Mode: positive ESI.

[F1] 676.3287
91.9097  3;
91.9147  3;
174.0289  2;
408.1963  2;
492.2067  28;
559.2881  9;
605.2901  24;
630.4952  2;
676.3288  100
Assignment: C29H47N7NaO10+; most likely C29H47N7O10 as [M+Na]+. No structure assigned. Another ion of the same compound would help confirm this. Estimated probability 0.77. tR 2.6 min.

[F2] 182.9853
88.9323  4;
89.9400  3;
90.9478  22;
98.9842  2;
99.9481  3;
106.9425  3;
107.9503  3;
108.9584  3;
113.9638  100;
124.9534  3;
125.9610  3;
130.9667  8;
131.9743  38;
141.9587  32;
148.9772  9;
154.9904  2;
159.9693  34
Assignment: Likely inorganic or metal-containing ion. Estimated probability 0.80. tR 2.6 min.

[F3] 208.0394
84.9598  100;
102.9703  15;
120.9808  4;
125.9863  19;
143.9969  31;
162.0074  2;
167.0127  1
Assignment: Reads as calcium adduct ion (CaC7H10N3O2+). Estimated probability 0.80. tR 2.7 min.

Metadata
Acquired on: Q Exactive
Preparation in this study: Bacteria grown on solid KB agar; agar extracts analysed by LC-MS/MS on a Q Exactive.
Medium: KB agar
Run type: medium control
Data set: Pseud Bac interaction
